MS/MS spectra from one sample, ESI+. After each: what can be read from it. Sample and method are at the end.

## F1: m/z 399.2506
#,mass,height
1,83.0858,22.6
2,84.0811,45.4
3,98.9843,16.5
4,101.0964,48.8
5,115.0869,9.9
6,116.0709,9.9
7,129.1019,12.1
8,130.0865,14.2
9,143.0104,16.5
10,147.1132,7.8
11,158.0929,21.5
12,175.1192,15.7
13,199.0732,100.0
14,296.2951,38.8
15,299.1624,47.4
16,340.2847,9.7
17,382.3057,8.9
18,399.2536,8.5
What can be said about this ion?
By mass alone: 158.0929 C6H12N3O2+, 147.1132 C6H15N2O2+, 130.0865 C6H12NO2+, 116.0709 C5H10NO2+, 115.0869 C5H11N2O+, 101.0964 C6H13O+, 84.0811 C5H10N+, 83.0858 C6H11+. Possible markers: 84.0811 (lysine or pipecolate immonium). It comes off at 318 s.

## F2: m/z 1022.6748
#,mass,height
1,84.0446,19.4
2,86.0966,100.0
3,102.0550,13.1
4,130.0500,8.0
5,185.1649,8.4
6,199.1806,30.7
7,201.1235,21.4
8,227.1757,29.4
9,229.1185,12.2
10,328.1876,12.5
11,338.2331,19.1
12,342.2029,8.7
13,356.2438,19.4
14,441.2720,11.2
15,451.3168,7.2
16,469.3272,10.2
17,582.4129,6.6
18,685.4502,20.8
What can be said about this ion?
Ion C52H92N7O13+, likely [M+H]+ of C52H91N7O13; structure open. Likely class: Peptidomimetics. Estimated probability 1.00. It comes off at 341 s.
Ranked candidates for C52H91N7O13 [M+H]+: 0.30 Surfactin B, CC(C)CCCCCCCCC1CC(=O)NC(CCC(=O)O)C(=O)NC(CC(C)C)C(=O)NC(CC(C)C)C(=O)NC(C(C)C)C(=O)NC(CC(=O)O)C(=O)NC(CC(C)C)C(=O)NC(CC(C)C)C(=O)O1; 0.17 CCC(C)CCCCCCCC1CC(=O)NC(CCC(=O)O)C(=O)NC(CC(C)C)C(=O)NC(CC(C)C)C(=O)NC(C(C)C)C(=O)NC(CC(=O)O)C(=O)NC(CC(C)C)C(=O)NC(CC(C)C)C(=O)O1; 0.16 CCC(C)C1NC(=O)C(CC(C)C)NC(=O)C(CC(=O)O)NC(=O)C(C(C)C)NC(=O)C(CC(C)C)NC(=O)C(CC(C)C)NC(=O)C(CCC(=O)O)NC(=O)CC(CCCCCCCCC(C)C)OC1=O; 0.09 Surfactin, CCCCCCCCCCCC1CC(=O)NC(CCC(=O)O)C(=O)NC(CC(C)C)C(=O)NC(CC(C)C)C(=O)NC(C(C)C)C(=O)NC(CC(=O)O)C(=O)NC(CC(C)C)C(=O)NC(CC(C)C)C(=O)O1; 0.28 not listed
Peak formulas, by exact mass: m/z 469.3272 C25H45N2O6+; m/z 451.3168 C25H43N2O5+; m/z 441.2720 C21H37N4O6+; m/z 229.1185 C10H17N2O4+; m/z 227.1757 C12H23N2O2+; m/z 201.1235 C9H17N2O3+; m/z 199.1806 C11H23N2O+; m/z 185.1649 C10H21N2O+; m/z 130.0500 C5H8NO3+; m/z 102.0550 C4H8NO2+; m/z 86.0966 C5H12N+; m/z 84.0446 C4H6NO+

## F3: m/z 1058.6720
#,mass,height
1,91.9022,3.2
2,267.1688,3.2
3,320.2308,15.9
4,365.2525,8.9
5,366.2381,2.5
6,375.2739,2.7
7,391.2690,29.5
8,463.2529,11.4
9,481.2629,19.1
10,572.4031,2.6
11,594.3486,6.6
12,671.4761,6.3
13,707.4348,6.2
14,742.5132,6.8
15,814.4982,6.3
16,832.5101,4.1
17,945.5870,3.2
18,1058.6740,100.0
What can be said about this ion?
Ion C53H93N7NaO13+, likely [M+Na]+ of C53H93N7O13; structure open. Likely class: Peptidomimetics. Estimated probability 0.97. It comes off at 349 s.
Ranked candidates for C53H93N7O13 [M+Na]+: 0.30 Surfactin C, CC(C)CCCCCCCCCC1CC(O)=NC(CCC(=O)O)C(O)=NC(CC(C)C)C(O)=NC(CC(C)C)C(O)=NC(C(C)C)C(O)=NC(CC(=O)O)C(O)=NC(CC(C)C)C(O)=NC(CC(C)C)C(=O)O1; 0.10 CC(C)CCCCCCCCCCC1OC(=O)C(CC(C)C)NC(=O)C(CC(C)C)NC(=O)C(CC(=O)O)NC(=O)C(C(C)C)NC(=O)C(CC(C)C)NC(=O)C(CC(C)C)NC(=O)C(CCC(=O)O)NC1=O; 0.10 CCCCCCCCCCCCC1CC(=O)NC(CCC(=O)O)C(=O)NC(CC(C)C)C(=O)NC(CC(C)C)C(=O)NC(C(C)C)C(=O)NC(CC(=O)O)C(=O)NC(CC(C)C)C(=O)NC(CC(C)C)C(=O)O1; 0.06 CCC(C)CCCCCCCCC1CC(O)=NC(CCC(=O)O)C(O)=NC(CC(C)C)C(O)=NC(CC(C)C)C(O)=NC(C(C)C)C(O)=NC(CC(=O)O)C(O)=NC(CC(C)C)C(O)=NC(CC(C)C)C(=O)O1; 0.06 CCC(C)CCCCCCCCC1CC(=O)NC(CCC(=O)O)C(=O)NC(CC(C)C)C(=O)NC(CC(C)C)C(=O)NC(C(C)C)C(=O)NC(CC(=O)O)C(=O)NC(CC(C)C)C(=O)NC(C(C)CC)C(=O)O1; 0.38 not listed
Peak formulas, by exact mass: m/z 1058.6740 precursor; m/z 945.5870 C47H82N6NaO12+; m/z 814.4982 C43H68N5O10+; m/z 267.1688 C12H24N2NaO3+

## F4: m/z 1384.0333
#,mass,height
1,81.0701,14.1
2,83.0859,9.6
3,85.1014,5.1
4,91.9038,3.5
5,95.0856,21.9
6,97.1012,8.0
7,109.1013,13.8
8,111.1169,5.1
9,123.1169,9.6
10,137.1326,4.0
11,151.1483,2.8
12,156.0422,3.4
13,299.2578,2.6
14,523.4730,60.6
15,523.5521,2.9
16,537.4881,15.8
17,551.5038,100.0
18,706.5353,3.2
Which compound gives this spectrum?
The ion is C74H149N2O16P2+. This ion alone may not settle the call. Much of the strong signal is not assigned to this ion. It comes off at 332 s.

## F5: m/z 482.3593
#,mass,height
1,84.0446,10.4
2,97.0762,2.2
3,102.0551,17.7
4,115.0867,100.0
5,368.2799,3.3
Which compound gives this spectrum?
Ion C26H48N3O5+, likely [M+H]+ of C26H47N3O5; structure open. Likely class: Carboxylic acids and derivatives. Estimated probability 0.81. It comes off at 318 s.
Ranked candidates for C26H47N3O5 [M+H]+: 0.13 CCCCCCCCCCCCCCCC(=O)NC(CCC(=O)O)C(=O)NC1CCCNC1=O (in silico); 0.87 not listed
Peak formulas, by exact mass: m/z 115.0867 C5H11N2O+; m/z 102.0551 C4H8NO2+; m/z 84.0446 C4H6NO+

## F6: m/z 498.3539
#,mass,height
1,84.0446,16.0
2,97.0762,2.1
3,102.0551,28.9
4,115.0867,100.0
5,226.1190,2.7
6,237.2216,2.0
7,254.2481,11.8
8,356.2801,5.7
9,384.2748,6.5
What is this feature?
Ion C26H48N3O6+, likely [M+H]+ of C26H47N3O6; structure open. Estimated probability 0.80. It comes off at 303 s.
Peak formulas, by exact mass: m/z 384.2748 C21H38NO5+; m/z 356.2801 C20H38NO4+; m/z 254.2481 C16H32NO+; m/z 115.0867 C5H11N2O+; m/z 102.0551 C4H8NO2+; m/z 84.0446 C4H6NO+

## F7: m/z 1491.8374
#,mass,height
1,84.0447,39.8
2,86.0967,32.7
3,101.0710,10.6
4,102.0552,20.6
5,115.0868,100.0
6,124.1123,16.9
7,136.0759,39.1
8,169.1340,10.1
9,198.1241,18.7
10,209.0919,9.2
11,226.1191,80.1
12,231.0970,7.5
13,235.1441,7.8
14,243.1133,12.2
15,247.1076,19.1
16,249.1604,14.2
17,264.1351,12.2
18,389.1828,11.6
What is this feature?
Ion C74H115N12O20+, likely [M+H]+ of C74H114N12O20; structure open. Likely class: Peptidomimetics. Estimated probability 0.95. It comes off at 314 s.
Ranked candidates for C74H114N12O20 [M+H]+: 0.30 Plipastatin B 1, CCCCCCCCCCCCCC(O)CC(=O)NC(CCC(=O)O)C(=O)NC(CCCN)C(=O)NC1Cc2ccc(cc2)OC(=O)C(C(C)CC)NC(=O)C(Cc2ccc(O)cc2)NC(=O)C(CCC(N)=O)NC(=O)C2CCCN2C(=O)C(C(C)C)NC(=O)C(CCC(=O)O)NC(=O)C(C(C)O)NC1=O; 0.09 SNA-60-367-8, CCCCCCCCCCCCCCC(O)CC(=O)NC(CCC(=O)O)C(=O)NC(CCCN)C(=O)NC1Cc2ccc(cc2)OC(=O)C(C(C)C)NC(=O)C(Cc2ccc(O)cc2)NC(=O)C(CCC(N)=O)NC(=O)C2CCCN2C(=O)C(C(C)C)NC(=O)C(CCC(=O)O)NC(=O)C(C(C)O)NC1=O; 0.61 not listed
Peak formulas, by exact mass: m/z 264.1351 C13H18N3O3+; m/z 249.1604 C14H21N2O2+; m/z 247.1076 C13H15N2O3+; m/z 243.1133 C14H15N2O2+; m/z 235.1441 C13H19N2O2+; m/z 231.0970 C9H15N2O5+; m/z 226.1191 C10H16N3O3+; m/z 209.0919 C10H13N2O3+; m/z 198.1241 C9H16N3O2+; m/z 169.1340 C9H17N2O+; m/z 136.0759 C8H10NO+; m/z 124.1123 C8H14N+; m/z 115.0868 C5H11N2O+; m/z 102.0552 C4H8NO2+; m/z 101.0710 C4H9N2O+; m/z 86.0967 C5H12N+; m/z 84.0447 C4H6NO+

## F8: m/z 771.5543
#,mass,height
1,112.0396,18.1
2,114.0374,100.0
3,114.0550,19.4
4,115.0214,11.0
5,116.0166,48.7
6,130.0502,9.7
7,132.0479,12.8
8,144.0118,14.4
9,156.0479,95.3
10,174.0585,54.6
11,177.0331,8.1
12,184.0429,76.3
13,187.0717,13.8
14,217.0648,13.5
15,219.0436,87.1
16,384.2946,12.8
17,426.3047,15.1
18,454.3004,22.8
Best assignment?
By mass alone: 130.0502 C5H8NO3+, 114.0550 C5H8NO2+, 112.0396 C5H6NO2+. It comes off at 347 s.

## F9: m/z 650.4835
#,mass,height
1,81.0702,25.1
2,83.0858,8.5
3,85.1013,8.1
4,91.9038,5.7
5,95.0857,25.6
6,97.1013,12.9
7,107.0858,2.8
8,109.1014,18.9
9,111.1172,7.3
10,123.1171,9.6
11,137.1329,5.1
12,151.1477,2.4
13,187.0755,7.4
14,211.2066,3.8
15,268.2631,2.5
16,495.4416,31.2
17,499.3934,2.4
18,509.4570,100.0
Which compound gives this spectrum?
Tentative composition C32H69NNaO10+. This ion alone may not settle the call. Estimated probability 0.77. It comes off at 338 s.
Peak formulas, by exact mass: m/z 495.4416 C31H59O4+; m/z 187.0755 C12H11O2+; m/z 137.1329 C10H17+; m/z 123.1171 C9H15+; m/z 111.1172 C8H15+; m/z 109.1014 C8H13+; m/z 97.1013 C7H13+; m/z 95.0857 C7H11+; m/z 85.1013 C6H13+; m/z 83.0858 C6H11+; m/z 81.0702 C6H9+

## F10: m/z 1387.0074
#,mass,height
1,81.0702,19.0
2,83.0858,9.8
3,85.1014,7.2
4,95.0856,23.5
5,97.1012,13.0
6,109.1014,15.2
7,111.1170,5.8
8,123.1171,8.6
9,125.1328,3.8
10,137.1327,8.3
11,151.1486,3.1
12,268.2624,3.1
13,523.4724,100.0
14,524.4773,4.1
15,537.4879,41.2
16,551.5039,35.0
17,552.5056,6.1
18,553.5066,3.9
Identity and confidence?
By mass alone: 137.1327 C10H17+, 123.1171 C9H15+, 111.1170 C8H15+, 109.1014 C8H13+, 97.1012 C7H13+, 95.0856 C7H11+, 85.1014 C6H13+, 83.0858 C6H11+, 81.0702 C6H9+. It comes off at 335 s.

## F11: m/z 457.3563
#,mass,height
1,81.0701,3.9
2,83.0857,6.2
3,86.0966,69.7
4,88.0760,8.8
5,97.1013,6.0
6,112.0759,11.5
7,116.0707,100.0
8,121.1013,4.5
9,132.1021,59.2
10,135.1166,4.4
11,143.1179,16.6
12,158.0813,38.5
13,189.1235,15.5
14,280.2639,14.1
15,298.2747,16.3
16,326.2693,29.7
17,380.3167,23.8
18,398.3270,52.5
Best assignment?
By mass alone: 158.0813 C7H12NO3+, 143.1179 C7H15N2O+, 132.1021 C6H14NO2+, 116.0707 C5H10NO2+, 112.0759 C6H10NO+, 97.1013 C7H13+, 88.0760 C4H10NO+, 86.0966 C5H12N+, 83.0857 C6H11+. Possible markers: 86.0966 (leucine or isoleucine immonium). It comes off at 330 s.

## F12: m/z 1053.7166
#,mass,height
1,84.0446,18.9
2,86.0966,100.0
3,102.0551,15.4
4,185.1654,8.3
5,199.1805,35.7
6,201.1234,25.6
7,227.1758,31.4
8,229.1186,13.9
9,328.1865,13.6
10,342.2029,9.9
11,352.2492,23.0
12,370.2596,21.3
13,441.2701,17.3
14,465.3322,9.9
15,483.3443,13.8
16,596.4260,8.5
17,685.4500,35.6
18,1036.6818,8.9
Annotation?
Tentatively CCCCCCCCCCCCC1CC(=O)NC(CCC(=O)O)C(=O)NC(CC(C)C)C(=O)NC(CC(C)C)C(=O)NC(C(C)C)C(=O)NC(CC(=O)O)C(=O)NC(CC(C)C)C(=O)NC(CC(C)C)C(=O)O1 or a related isomer (C53H93N7O13, [M+NH4]+). Likely class: Peptidomimetics. Estimated probability 0.52. It comes off at 346 s.
Ranked candidates for C53H93N7O13 [M+NH4]+: 0.06 CCCCCCCCCCCCC1CC(=O)NC(CCC(=O)O)C(=O)NC(CC(C)C)C(=O)NC(CC(C)C)C(=O)NC(C(C)C)C(=O)NC(CC(=O)O)C(=O)NC(CC(C)C)C(=O)NC(CC(C)C)C(=O)O1; 0.06 Surfactin C, CC(C)CCCCCCCCCC1CC(O)=NC(CCC(=O)O)C(O)=NC(CC(C)C)C(O)=NC(CC(C)C)C(O)=NC(C(C)C)C(O)=NC(CC(=O)O)C(O)=NC(CC(C)C)C(O)=NC(CC(C)C)C(=O)O1; 0.88 not listed
Peak formulas, by exact mass: m/z 465.3322 C26H45N2O5+; m/z 328.1865 C15H26N3O5+; m/z 229.1186 C10H17N2O4+; m/z 227.1758 C12H23N2O2+; m/z 201.1234 C9H17N2O3+; m/z 199.1805 C11H23N2O+; m/z 185.1654 C10H21N2O+; m/z 102.0551 C4H8NO2+; m/z 86.0966 C5H12N+; m/z 84.0446 C4H6NO+

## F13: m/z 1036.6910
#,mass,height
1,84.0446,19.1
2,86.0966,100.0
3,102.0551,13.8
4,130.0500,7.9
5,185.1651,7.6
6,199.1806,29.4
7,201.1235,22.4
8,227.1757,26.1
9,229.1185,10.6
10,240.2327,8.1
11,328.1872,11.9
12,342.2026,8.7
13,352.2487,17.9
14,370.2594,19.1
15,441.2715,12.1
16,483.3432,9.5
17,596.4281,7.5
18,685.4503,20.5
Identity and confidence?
Ion C53H94N7O13+, likely [M+H]+ of C53H93N7O13; structure open. Likely class: Peptidomimetics. Estimated probability 1.00. It comes off at 344 s.
Ranked candidates for C53H93N7O13 [M+H]+: 0.30 Surfactin C, CC(C)CCCCCCCCCC1CC(O)=NC(CCC(=O)O)C(O)=NC(CC(C)C)C(O)=NC(CC(C)C)C(O)=NC(C(C)C)C(O)=NC(CC(=O)O)C(O)=NC(CC(C)C)C(O)=NC(CC(C)C)C(=O)O1; 0.15 CCCCCCCCCCCCC1CC(=O)NC(CCC(=O)O)C(=O)NC(CC(C)C)C(=O)NC(CC(C)C)C(=O)NC(C(C)C)C(=O)NC(CC(=O)O)C(=O)NC(CC(C)C)C(=O)NC(CC(C)C)C(=O)O1; 0.07 CC(C)CCCCCCCCCCC1OC(=O)C(CC(C)C)NC(=O)C(CC(C)C)NC(=O)C(CC(=O)O)NC(=O)C(C(C)C)NC(=O)C(CC(C)C)NC(=O)C(CC(C)C)NC(=O)C(CCC(=O)O)NC1=O; 0.06 CCC(C)CCCCCCCCC1CC(O)=NC(CCC(=O)O)C(O)=NC(CC(C)C)C(O)=NC(CC(C)C)C(O)=NC(C(C)C)C(O)=NC(CC(=O)O)C(O)=NC(CC(C)C)C(O)=NC(CC(C)C)C(=O)O1; 0.05 CCC(C)CCCCCCCCC1CC(=O)NC(CCC(=O)O)C(=O)NC(CC(C)C)C(=O)NC(CC(C)C)C(=O)NC(C(C)C)C(=O)NC(CC(=O)O)C(=O)NC(CC(C)C)C(=O)NC(C(C)CC)C(=O)O1; 0.37 not listed
Peak formulas, by exact mass: m/z 342.2026 C16H28N3O5+; m/z 240.2327 C15H30NO+; m/z 229.1185 C10H17N2O4+; m/z 227.1757 C12H23N2O2+; m/z 201.1235 C9H17N2O3+; m/z 199.1806 C11H23N2O+; m/z 185.1651 C10H21N2O+; m/z 130.0500 C5H8NO3+; m/z 102.0551 C4H8NO2+; m/z 86.0966 C5H12N+; m/z 84.0446 C4H6NO+

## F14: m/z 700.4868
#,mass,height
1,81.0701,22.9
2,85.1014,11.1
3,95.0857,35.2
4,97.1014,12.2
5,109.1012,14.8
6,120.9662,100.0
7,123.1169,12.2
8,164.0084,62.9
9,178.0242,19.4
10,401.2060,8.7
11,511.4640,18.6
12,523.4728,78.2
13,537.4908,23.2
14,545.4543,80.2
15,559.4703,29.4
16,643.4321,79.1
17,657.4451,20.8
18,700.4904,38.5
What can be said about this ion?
The ion is C36H72NNaO8P+. Likely class: Glycerophospholipids. Estimated probability 0.97. It comes off at 334 s.
Peak formulas, by exact mass: m/z 700.4904 precursor; m/z 657.4451 C34H67NaO8P+; m/z 643.4321 C33H65NaO8P+; m/z 559.4703 C34H64NaO4+; m/z 545.4543 C33H62NaO4+; m/z 523.4728 C33H63O4+; m/z 401.2060 C18H35NaO6P+; m/z 178.0242 C3H10NNaO4P+; m/z 164.0084 C2H8NNaO4P+; m/z 123.1169 C9H15+; m/z 109.1012 C8H13+; m/z 97.1014 C7H13+; m/z 95.0857 C7H11+; m/z 85.1014 C6H13+; m/z 81.0701 C6H9+

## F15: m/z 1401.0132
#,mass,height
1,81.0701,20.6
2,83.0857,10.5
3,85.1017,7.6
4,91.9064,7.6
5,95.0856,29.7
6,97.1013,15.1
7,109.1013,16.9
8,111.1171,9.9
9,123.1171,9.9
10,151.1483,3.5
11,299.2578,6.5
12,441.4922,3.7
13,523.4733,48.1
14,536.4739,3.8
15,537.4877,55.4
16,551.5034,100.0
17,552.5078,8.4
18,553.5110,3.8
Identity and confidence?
By mass alone: 123.1171 C9H15+, 111.1171 C8H15+, 109.1013 C8H13+, 97.1013 C7H13+, 95.0856 C7H11+, 85.1017 C6H13+, 83.0857 C6H11+, 81.0701 C6H9+. It comes off at 337 s.

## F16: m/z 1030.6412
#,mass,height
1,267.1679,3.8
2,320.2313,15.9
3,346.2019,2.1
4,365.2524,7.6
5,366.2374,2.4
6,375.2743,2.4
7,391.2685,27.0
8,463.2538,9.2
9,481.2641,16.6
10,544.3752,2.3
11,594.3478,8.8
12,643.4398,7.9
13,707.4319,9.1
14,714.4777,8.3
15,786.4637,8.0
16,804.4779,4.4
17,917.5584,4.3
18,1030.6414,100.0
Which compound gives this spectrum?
Ion C51H89N7NaO13+, likely [M+Na]+ of C51H89N7O13; structure open. Estimated probability 0.99. It comes off at 336 s.
Ranked candidates for C51H89N7O13 [M+Na]+: 0.17 Surfactin A, CC(C)CCCCCCCC1CC(=O)NC(CCC(=O)O)C(=O)NC(CC(C)C)C(=O)NC(CC(C)C)C(=O)NC(C(C)C)C(=O)NC(CC(=O)O)C(=O)NC(CC(C)C)C(=O)NC(CC(C)C)C(=O)O1; 0.08 CCC(C)C1NC(=O)C(CC(C)C)NC(=O)C(CC(=O)O)NC(=O)C(C(C)C)NC(=O)C(CC(C)C)NC(=O)C(CC(C)C)NC(=O)C(CCC(=O)O)NC(=O)CC(CCCCCCCC(C)C)OC1=O; 0.08 CCC(C)CCCCCCC1CC(=O)NC(CCC(=O)O)C(=O)NC(CC(C)C)C(=O)NC(CC(C)C)C(=O)NC(C(C)C)C(=O)NC(CC(=O)O)C(=O)NC(CC(C)C)C(=O)NC(CC(C)C)C(=O)O1; 0.06 CCC(C)CCCCCCC1CC(=O)NC(CCC(=O)O)C(=O)NC(CC(C)C)C(=O)NC(CC(C)C)C(=O)NC(C(C)C)C(=O)NC(CC(=O)O)C(=O)NC(CC(C)C)C(=O)NC(C(C)CC)C(=O)O1; 0.03 Gageostatin C, CCC(C)CC(C)CCCC=CC(=O)NC(CCC(=O)O)C(=O)NC(CC(C)C)C(=O)NC(CC(C)C)C(=O)NC(C(=O)NC(CC(=O)O)C(=O)NC(CC(C)C)C(=O)NC(CC(C)C)C(=O)O)C(C)C; 0.58 not listed
Peak formulas, by exact mass: m/z 1030.6414 precursor; m/z 804.4779 C41H66N5O11+; m/z 320.2313 C16H31N3NaO2+; m/z 267.1679 C12H24N2NaO3+

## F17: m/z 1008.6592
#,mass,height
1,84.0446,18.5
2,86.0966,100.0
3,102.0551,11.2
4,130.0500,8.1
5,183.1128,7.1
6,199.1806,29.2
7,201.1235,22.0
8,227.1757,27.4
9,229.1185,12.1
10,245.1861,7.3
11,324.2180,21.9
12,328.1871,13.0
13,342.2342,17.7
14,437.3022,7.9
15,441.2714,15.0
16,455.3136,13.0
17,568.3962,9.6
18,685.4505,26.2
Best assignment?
Ion C51H90N7O13+, likely [M+H]+ of C51H89N7O13; structure open. Likely class: Peptidomimetics. Estimated probability 0.99. It comes off at 336 s.
Ranked candidates for C51H89N7O13 [M+H]+: 0.30 Surfactin A, CC(C)CCCCCCCC1CC(=O)NC(CCC(=O)O)C(=O)NC(CC(C)C)C(=O)NC(CC(C)C)C(=O)NC(C(C)C)C(=O)NC(CC(=O)O)C(=O)NC(CC(C)C)C(=O)NC(CC(C)C)C(=O)O1; 0.16 CCC(C)CCCCCCC1CC(=O)NC(CCC(=O)O)C(=O)NC(CC(C)C)C(=O)NC(CC(C)C)C(=O)NC(C(C)C)C(=O)NC(CC(=O)O)C(=O)NC(CC(C)C)C(=O)NC(C(C)CC)C(=O)O1; 0.16 CCC(C)CCCCCCC1CC(=O)NC(CCC(=O)O)C(=O)NC(CC(C)C)C(=O)NC(CC(C)C)C(=O)NC(C(C)C)C(=O)NC(CC(=O)O)C(=O)NC(CC(C)C)C(=O)NC(CC(C)C)C(=O)O1; 0.13 CCC(C)C1NC(=O)C(CC(C)C)NC(=O)C(CC(=O)O)NC(=O)C(C(C)C)NC(=O)C(CC(C)C)NC(=O)C(CC(C)C)NC(=O)C(CCC(=O)O)NC(=O)CC(CCCCCCCC(C)C)OC1=O; 0.25 not listed
Peak formulas, by exact mass: m/z 342.2342 C12H32N5O6+; m/z 328.1871 C15H26N3O5+; m/z 245.1861 C12H25N2O3+; m/z 229.1185 C10H17N2O4+; m/z 227.1757 C12H23N2O2+; m/z 201.1235 C9H17N2O3+; m/z 199.1806 C11H23N2O+; m/z 183.1128 C9H15N2O2+; m/z 130.0500 C5H8NO3+; m/z 102.0551 C4H8NO2+; m/z 86.0966 C5H12N+; m/z 84.0446 C4H6NO+

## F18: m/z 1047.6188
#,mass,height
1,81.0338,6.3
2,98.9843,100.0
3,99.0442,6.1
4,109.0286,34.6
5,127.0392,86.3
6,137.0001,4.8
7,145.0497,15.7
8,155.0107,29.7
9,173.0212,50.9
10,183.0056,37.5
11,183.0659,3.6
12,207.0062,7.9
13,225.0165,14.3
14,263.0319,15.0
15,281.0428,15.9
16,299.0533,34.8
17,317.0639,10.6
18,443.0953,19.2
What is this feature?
Tentative composition C50H96O20P+. Estimated probability 0.70. It comes off at 323 s.
Peak formulas, by exact mass: m/z 443.0953 C15H24O13P+; m/z 317.0639 C9H18O10P+; m/z 299.0533 C9H16O9P+; m/z 281.0428 C9H14O8P+; m/z 263.0319 C9H12O7P+; m/z 225.0165 C6H10O7P+; m/z 207.0062 C6H8O6P+; m/z 183.0056 C4H8O6P+; m/z 173.0212 C3H10O6P+; m/z 155.0107 C3H8O5P+; m/z 145.0497 C6H9O4+; m/z 137.0001 C3H6O4P+; m/z 127.0392 C6H7O3+; m/z 109.0286 C6H5O2+; m/z 99.0442 C5H7O2+; m/z 98.9843 H4O4P+; m/z 81.0338 C5H5O+

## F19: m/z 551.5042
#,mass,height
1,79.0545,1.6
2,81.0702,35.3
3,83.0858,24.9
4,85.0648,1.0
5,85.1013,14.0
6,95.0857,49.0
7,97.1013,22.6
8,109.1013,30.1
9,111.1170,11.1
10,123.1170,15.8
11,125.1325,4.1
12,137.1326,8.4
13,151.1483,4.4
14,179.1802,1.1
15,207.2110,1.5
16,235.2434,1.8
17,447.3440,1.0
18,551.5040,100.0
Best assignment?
Tentative composition C35H67O4+. Likely class: Glycerolipids. Estimated probability 0.70. It comes off at 318 s.
Peak formulas, by exact mass: m/z 551.5040 precursor; m/z 151.1483 C11H19+; m/z 137.1326 C10H17+; m/z 125.1325 C9H17+; m/z 123.1170 C9H15+; m/z 111.1170 C8H15+; m/z 109.1013 C8H13+; m/z 97.1013 C7H13+; m/z 95.0857 C7H11+; m/z 85.1013 C6H13+; m/z 83.0858 C6H11+; m/z 81.0702 C6H9+

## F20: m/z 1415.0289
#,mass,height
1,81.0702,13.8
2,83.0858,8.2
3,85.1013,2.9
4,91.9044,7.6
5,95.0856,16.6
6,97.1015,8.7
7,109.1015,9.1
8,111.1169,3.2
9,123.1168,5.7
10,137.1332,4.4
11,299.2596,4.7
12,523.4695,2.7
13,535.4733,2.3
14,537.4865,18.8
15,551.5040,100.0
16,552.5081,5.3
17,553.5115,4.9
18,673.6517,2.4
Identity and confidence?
By mass alone: 123.1168 C9H15+, 109.1015 C8H13+, 97.1015 C7H13+, 95.0856 C7H11+, 83.0858 C6H11+, 81.0702 C6H9+. It comes off at 337 s.

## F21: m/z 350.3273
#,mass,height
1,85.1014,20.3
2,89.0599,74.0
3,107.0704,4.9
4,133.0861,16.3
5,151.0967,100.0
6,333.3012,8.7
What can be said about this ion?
Tentatively 2-[2-(2-tridecoxyethoxy)ethoxy]ethanol, CCCCCCCCCCCCCOCCOCCOCCO or a related isomer (C19H40O4, [M+NH4]+). Likely class: Organooxygen compounds. Estimated probability 0.57. It comes off at 332 s.
Ranked candidates for C19H40O4 [M+NH4]+: 0.57 2-[2-(2-tridecoxyethoxy)ethoxy]ethanol, CCCCCCCCCCCCCOCCOCCOCCO; 0.43 not listed
Peak formulas, by exact mass: m/z 333.3012 C19H41O4+; m/z 151.0967 C6H15O4+; m/z 107.0704 C4H11O3+; m/z 85.1014 C6H13+

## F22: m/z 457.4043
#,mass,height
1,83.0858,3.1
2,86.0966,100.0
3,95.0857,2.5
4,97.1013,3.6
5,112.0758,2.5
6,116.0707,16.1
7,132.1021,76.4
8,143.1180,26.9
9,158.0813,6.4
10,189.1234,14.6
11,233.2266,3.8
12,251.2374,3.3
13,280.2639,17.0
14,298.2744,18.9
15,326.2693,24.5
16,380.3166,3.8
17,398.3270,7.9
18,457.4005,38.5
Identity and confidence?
By mass alone: 158.0813 C7H12NO3+, 143.1180 C7H15N2O+, 132.1021 C6H14NO2+, 116.0707 C5H10NO2+, 86.0966 C5H12N+. Possible markers: 86.0966 (leucine or isoleucine immonium). It comes off at 327 s.

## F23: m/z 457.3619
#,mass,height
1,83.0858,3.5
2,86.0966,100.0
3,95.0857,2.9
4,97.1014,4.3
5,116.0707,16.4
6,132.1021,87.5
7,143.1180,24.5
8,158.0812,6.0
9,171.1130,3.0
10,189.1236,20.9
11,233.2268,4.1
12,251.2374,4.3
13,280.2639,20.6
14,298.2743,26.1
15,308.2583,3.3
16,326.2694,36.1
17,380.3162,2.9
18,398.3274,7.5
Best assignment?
Ion C25H49N2O5+, likely [M+H]+ of C25H48N2O5; structure open. Likely class: Carboxylic acids and derivatives. Estimated probability 0.79. It comes off at 329 s.
Peak formulas, by exact mass: m/z 398.3274 C23H44NO4+; m/z 326.2694 C19H36NO3+; m/z 298.2743 C18H36NO2+; m/z 280.2639 C18H34NO+; m/z 251.2374 C17H31O+; m/z 233.2268 C17H29+; m/z 189.1236 C8H17N2O3+; m/z 158.0812 C7H12NO3+; m/z 143.1180 C7H15N2O+; m/z 132.1021 C6H14NO2+; m/z 116.0707 C5H10NO2+; m/z 97.1014 C7H13+; m/z 86.0966 C5H12N+

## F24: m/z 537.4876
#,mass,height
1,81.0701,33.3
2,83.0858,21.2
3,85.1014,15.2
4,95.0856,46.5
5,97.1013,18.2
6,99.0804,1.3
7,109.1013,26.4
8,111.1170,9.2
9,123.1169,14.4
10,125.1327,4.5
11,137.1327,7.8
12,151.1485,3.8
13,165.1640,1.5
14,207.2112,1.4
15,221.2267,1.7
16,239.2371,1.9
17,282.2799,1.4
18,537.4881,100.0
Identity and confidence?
Ranked ion formulas (unconfirmed): C34H65O4+ 0.90. Under C34H65O4+: fragments: 239.2371 C16H31O+, 151.1485 C11H19+, 137.1327 C10H17+, 125.1327 C9H17+, 123.1169 C9H15+, 111.1170 C8H15+, 109.1013 C8H13+, 97.1013 C7H13+, 95.0856 C7H11+, 85.1014 C6H13+, 83.0858 C6H11+, 81.0701 C6H9+. It comes off at 329 s.

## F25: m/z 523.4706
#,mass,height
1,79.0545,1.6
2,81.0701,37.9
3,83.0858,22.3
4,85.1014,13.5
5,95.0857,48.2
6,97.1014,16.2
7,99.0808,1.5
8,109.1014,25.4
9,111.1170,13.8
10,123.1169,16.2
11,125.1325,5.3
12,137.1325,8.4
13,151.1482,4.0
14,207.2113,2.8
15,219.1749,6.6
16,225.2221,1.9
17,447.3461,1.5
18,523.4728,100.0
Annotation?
Tentative composition C33H63O4+. Estimated probability 0.66. It comes off at 325 s.
Peak formulas, by exact mass: m/z 523.4728 precursor; m/z 219.1749 C15H23O+; m/z 207.2113 C15H27+; m/z 151.1482 C11H19+; m/z 137.1325 C10H17+; m/z 125.1325 C9H17+; m/z 123.1169 C9H15+; m/z 111.1170 C8H15+; m/z 109.1014 C8H13+; m/z 97.1014 C7H13+; m/z 95.0857 C7H11+; m/z 85.1014 C6H13+; m/z 83.0858 C6H11+; m/z 81.0701 C6H9+

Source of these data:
Sample origin: Bacillus subtilis
MS platform: Q Exactive
Project: Bacillus-Fungus interaction IV
